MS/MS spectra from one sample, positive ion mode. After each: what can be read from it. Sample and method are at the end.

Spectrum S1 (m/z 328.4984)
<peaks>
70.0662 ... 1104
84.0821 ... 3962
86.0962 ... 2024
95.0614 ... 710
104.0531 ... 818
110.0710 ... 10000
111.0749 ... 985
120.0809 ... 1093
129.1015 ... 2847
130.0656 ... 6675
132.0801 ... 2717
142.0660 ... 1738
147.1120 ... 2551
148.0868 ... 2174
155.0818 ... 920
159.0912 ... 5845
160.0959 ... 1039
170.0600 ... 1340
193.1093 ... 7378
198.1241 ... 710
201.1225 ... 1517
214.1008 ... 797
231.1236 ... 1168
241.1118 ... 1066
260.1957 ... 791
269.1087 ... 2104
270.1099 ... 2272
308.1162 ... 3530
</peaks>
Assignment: Low-mass fragments fit 110.0710 C5H8N3+, 86.0962 C5H12N+. Elutes at 3.0 min.

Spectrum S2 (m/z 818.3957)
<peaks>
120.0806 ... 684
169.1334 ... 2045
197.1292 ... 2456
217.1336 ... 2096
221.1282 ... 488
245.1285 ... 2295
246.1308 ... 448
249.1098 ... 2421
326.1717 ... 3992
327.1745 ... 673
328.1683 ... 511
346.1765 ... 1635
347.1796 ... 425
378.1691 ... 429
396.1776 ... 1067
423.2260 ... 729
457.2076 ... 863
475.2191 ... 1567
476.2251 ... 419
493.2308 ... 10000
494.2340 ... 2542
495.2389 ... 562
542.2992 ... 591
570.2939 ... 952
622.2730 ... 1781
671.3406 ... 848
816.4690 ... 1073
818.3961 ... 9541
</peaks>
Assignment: Likely formula C38H55N7O13 ([M+H]+, ion C38H56N7O13+). Elutes at 3.2 min.
Chance of each structure for C38H55N7O13 [M+H]+: CC(C)C(NC(=O)C1CCCN1)C(=O)NC(CCC(=O)O)C(=O)N1CCCC1C(=O)NC(Cc1ccccc1)C(=O)NC(C(=O)NC(CCC(=O)O)C(=O)O)C(C)O (in silico), p=18%; something else, p=82%
Peaks: 169.1334 = C9H17N2O+; 217.1336 = C13H17N2O+; 221.1282 = C12H17N2O2+; 245.1285 = C14H17N2O2+; 249.1098 = C10H13N6O2+; 328.1683 = C23H22NO+; 396.1776 = C19H22N7O3+; 423.2260 = C25H31N2O4+; 542.2992 = C33H40N3O4+; 818.3961 = C38H56N7O13+ precursor

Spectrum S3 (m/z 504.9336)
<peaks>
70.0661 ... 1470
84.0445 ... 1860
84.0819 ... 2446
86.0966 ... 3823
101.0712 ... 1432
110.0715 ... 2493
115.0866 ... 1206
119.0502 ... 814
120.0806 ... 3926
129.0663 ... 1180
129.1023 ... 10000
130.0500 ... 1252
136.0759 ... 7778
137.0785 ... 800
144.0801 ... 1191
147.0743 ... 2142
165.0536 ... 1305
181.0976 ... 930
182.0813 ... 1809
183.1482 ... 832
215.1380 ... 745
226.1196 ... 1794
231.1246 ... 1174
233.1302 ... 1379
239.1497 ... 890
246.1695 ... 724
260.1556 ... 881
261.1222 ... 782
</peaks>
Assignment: Low-mass fragments fit 144.0801 C10H10N+, 136.0759 C8H10NO+, 130.0500 C5H8NO3+, 115.0866 C5H11N2O+, 101.0712 C4H9N2O+, 86.0966 C5H12N+, 84.0445 C4H6NO+. Elutes at 3.1 min.

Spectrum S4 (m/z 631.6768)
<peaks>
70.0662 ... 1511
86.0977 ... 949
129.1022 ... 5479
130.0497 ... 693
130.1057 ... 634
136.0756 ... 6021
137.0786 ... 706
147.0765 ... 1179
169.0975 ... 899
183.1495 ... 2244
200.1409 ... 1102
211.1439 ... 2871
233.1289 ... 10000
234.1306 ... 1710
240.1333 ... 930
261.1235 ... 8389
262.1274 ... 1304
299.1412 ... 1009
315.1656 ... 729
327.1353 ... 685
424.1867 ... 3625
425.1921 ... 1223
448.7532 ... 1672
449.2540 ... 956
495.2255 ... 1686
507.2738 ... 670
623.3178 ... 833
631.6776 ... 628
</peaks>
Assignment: Low-mass fragments fit 147.0765 C5H11N2O3+, 136.0756 C8H10NO+, 130.0497 C5H8NO3+. Elutes at 3.2 min.

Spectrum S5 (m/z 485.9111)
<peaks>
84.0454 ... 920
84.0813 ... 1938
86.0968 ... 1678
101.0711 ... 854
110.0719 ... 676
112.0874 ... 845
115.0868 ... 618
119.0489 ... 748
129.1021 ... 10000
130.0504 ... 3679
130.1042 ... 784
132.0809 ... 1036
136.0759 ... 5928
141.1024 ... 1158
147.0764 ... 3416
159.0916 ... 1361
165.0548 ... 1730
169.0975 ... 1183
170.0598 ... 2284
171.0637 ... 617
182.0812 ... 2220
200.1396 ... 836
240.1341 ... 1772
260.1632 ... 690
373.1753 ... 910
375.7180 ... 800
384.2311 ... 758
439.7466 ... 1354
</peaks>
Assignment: Low-mass fragments fit 159.0916 C10H11N2+, 147.0764 C5H11N2O3+, 141.1024 C7H13N2O+, 136.0759 C8H10NO+, 132.0809 C9H10N+, 115.0868 C5H11N2O+, 101.0711 C4H9N2O+, 86.0968 C5H12N+, 84.0813 C5H10N+. Elutes at 3.1 min.

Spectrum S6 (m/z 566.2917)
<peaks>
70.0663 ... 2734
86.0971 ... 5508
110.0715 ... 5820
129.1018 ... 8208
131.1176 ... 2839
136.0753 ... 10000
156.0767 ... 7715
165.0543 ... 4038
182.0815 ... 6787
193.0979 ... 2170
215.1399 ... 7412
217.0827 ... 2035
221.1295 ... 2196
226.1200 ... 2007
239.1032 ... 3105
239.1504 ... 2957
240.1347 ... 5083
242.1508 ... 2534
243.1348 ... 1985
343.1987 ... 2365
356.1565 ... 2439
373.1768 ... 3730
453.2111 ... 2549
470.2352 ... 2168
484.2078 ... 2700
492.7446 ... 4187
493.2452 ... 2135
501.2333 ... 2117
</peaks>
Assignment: Low-mass fragments fit 136.0753 C8H10NO+, 131.1176 C6H15N2O+. Elutes at 3.1 min.

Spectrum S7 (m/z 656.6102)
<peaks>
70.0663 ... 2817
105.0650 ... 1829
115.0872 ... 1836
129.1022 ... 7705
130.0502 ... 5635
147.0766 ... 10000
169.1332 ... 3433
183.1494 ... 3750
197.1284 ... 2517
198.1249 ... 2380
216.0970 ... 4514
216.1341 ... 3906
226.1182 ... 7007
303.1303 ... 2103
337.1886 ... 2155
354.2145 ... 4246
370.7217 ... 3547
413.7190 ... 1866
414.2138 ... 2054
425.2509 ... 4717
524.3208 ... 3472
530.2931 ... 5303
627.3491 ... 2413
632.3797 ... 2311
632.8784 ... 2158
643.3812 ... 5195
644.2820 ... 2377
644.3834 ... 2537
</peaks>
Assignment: Low-mass fragments fit 169.1332 C9H17N2O+, 147.0766 C5H11N2O3+, 130.0502 C5H8NO3+, 105.0650 C3H9N2O2+. Elutes at 3.1 min.

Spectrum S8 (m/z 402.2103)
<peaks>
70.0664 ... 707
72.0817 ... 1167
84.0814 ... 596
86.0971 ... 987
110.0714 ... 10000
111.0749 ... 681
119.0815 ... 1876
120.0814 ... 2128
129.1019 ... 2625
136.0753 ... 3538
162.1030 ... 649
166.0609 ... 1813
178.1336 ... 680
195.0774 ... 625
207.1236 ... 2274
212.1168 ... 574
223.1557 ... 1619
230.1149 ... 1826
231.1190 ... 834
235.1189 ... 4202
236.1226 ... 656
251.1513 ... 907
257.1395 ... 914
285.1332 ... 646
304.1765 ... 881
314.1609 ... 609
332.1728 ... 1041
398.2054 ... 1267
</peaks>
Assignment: Low-mass fragments fit 136.0753 C8H10NO+, 119.0815 C4H11N2O2+. Elutes at 3.0 min.

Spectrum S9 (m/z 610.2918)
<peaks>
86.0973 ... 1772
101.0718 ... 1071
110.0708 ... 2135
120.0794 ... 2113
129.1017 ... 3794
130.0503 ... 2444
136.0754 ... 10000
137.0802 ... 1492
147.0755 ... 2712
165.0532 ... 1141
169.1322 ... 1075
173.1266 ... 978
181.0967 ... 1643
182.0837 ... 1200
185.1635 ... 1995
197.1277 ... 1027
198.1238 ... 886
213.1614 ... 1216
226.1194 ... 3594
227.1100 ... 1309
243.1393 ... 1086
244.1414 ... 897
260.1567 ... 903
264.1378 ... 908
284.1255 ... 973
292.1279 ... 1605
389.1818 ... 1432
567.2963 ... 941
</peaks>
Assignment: Best ion formula, uncertain: C36H40N3O6+. Elutes at 3.2 min.
Peaks: 110.0708 = C5H8N3+; 130.0503 = C5H8NO3+; 136.0754 = C8H10NO+; 147.0755 = C5H11N2O3+; 165.0532 = C7H7N3O2+•; 169.1322 = C9H17N2O+; 181.0967 = C9H13N2O2+; 182.0837 = C12H10N2+•; 185.1635 = C10H21N2O+; 197.1277 = C10H17N2O2+; 198.1238 = C9H16N3O2+; 226.1194 = C12H18O4+•; 264.1378 = C18H18NO+; 292.1279 = C14H18N3O4+; 389.1818 = C21H27NO6+•

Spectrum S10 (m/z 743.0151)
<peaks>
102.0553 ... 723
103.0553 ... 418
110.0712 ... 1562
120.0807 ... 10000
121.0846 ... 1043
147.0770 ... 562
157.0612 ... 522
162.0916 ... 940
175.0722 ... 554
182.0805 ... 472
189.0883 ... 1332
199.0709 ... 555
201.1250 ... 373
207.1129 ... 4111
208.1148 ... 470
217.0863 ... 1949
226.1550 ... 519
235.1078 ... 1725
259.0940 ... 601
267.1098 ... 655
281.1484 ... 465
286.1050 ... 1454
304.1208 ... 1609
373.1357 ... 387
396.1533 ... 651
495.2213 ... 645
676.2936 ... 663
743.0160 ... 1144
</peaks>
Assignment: Low-mass fragments fit 110.0712 C5H8N3+, 102.0553 C4H8NO2+. Elutes at 3.1 min.

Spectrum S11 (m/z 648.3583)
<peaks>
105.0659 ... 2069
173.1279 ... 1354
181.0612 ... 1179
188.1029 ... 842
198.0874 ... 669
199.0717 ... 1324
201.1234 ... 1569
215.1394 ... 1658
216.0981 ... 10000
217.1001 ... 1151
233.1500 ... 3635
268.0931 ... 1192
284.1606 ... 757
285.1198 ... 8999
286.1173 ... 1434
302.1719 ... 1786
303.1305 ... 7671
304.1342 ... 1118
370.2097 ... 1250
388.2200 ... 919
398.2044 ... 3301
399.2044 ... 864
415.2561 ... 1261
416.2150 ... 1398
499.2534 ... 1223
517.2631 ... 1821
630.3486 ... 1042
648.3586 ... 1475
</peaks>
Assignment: Likely formula C27H49N7O11 ([M+H]+, ion C27H50N7O11+). Elutes at 3.2 min.
Peaks: 105.0659 = C3H9N2O2+; 173.1279 = C8H17N2O2+; 181.0612 = C8H9N2O3+; 188.1029 = C7H14N3O3+; 198.0874 = C8H12N3O3+; 201.1234 = C9H17N2O3+; 215.1394 = C10H19N2O3+; 285.1198 = C11H17N4O5+; 286.1173 = C15H16N3O3+; 302.1719 = C14H20N7O+; 370.2097 = C18H30N2O6+•; 648.3586 = C27H50N7O11+ precursor

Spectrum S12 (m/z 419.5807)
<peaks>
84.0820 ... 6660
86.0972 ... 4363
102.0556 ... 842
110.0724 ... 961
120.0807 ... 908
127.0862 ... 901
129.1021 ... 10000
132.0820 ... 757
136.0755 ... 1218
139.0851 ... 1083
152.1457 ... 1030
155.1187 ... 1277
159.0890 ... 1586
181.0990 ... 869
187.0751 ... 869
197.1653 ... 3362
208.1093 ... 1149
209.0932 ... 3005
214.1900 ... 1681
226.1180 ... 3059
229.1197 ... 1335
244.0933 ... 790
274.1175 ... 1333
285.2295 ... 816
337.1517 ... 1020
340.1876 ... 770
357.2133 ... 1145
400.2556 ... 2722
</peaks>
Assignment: Low-mass fragments fit 136.0755 C8H10NO+, 127.0862 C6H11N2O+. Elutes at 3.1 min.

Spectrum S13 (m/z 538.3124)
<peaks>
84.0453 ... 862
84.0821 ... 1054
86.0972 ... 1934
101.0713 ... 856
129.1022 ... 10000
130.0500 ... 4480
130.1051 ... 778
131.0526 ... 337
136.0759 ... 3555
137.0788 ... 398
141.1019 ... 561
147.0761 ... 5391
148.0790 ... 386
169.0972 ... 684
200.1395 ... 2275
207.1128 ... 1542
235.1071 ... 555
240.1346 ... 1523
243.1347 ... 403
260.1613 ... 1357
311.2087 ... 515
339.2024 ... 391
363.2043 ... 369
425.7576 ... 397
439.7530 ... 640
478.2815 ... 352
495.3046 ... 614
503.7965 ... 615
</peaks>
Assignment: Candidate ion formulas, none certain: C27H44N3O8+, score 0.17. Low-mass fragments fit 169.0972 C8H13N2O2+, 147.0761 C5H11N2O3+, 141.1019 C7H13N2O+, 136.0759 C8H10NO+, 130.0500 C5H8NO3+, 101.0713 C4H9N2O+. Elutes at 3.2 min.

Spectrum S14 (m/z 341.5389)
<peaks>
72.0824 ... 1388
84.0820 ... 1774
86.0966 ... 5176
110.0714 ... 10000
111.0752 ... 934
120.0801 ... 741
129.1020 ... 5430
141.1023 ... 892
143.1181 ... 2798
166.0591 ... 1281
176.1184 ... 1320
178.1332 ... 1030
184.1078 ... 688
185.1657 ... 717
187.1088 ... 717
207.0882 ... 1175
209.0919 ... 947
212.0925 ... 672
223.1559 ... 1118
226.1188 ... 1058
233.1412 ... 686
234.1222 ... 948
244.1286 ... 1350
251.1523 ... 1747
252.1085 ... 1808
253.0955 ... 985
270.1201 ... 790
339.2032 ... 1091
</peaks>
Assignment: Low-mass fragments fit 141.1023 C7H13N2O+, 86.0966 C5H12N+. Elutes at 3.2 min.

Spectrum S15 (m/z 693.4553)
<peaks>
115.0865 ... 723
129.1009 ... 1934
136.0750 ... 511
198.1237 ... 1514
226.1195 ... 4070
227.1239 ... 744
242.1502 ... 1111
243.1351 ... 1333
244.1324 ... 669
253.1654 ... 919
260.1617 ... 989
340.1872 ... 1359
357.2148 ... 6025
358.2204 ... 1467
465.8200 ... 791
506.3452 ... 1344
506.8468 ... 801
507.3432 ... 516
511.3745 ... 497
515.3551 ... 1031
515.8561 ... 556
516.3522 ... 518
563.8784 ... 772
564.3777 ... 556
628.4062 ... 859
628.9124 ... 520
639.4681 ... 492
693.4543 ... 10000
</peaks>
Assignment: Low-mass fragments fit 115.0865 C5H11N2O+. Elutes at 3.0 min.

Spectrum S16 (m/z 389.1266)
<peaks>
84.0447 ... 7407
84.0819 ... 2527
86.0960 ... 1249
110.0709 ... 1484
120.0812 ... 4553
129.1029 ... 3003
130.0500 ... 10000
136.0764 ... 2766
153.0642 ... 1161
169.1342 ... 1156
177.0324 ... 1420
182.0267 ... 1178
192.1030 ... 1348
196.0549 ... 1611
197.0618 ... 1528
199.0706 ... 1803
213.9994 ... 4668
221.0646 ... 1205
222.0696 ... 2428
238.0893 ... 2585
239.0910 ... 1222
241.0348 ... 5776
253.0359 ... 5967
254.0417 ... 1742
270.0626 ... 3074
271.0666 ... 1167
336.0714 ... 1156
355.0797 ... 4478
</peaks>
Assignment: Low-mass fragments fit 130.0500 C5H8NO3+, 110.0709 C5H8N3+, 86.0960 C5H12N+, 84.0447 C4H6NO+. Elutes at 3.0 min.

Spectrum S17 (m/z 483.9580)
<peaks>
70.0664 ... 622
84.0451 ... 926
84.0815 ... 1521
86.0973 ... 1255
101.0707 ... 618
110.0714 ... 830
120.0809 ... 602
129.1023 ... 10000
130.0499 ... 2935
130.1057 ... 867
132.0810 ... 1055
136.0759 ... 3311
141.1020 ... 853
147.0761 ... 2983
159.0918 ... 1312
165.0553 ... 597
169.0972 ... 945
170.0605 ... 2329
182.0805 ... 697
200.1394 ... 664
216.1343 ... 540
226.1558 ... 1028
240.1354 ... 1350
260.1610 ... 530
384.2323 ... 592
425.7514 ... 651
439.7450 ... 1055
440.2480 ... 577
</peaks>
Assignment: Low-mass fragments fit 169.0972 C8H13N2O2+, 159.0918 C10H11N2+, 147.0761 C5H11N2O3+, 141.1020 C7H13N2O+, 136.0759 C8H10NO+, 132.0810 C9H10N+, 130.0499 C5H8NO3+, 101.0707 C4H9N2O+. Elutes at 3.1 min.

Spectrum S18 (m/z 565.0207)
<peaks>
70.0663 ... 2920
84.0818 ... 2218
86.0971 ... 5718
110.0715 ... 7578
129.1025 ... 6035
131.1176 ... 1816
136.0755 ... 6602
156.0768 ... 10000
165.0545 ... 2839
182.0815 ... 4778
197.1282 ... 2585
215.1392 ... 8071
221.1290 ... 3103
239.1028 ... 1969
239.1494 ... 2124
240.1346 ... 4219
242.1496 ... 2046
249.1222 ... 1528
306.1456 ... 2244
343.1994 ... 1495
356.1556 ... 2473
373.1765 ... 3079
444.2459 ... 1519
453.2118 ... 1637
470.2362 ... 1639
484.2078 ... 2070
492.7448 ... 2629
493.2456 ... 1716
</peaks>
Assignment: Low-mass fragments fit 136.0755 C8H10NO+, 131.1176 C6H15N2O+. Elutes at 3.1 min.

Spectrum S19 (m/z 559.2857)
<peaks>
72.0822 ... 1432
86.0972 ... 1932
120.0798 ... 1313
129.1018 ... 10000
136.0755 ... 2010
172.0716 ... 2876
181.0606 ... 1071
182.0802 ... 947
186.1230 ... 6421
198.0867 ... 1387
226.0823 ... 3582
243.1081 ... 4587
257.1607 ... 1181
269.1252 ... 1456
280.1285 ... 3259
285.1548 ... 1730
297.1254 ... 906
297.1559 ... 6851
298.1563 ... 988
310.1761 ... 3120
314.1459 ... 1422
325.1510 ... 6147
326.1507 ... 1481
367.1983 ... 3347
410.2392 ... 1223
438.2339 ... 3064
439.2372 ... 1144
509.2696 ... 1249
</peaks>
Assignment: Low-mass fragments fit 136.0755 C8H10NO+. Elutes at 3.3 min.

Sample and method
Organism or sample type: Mus musculus
MS platform: impact
Study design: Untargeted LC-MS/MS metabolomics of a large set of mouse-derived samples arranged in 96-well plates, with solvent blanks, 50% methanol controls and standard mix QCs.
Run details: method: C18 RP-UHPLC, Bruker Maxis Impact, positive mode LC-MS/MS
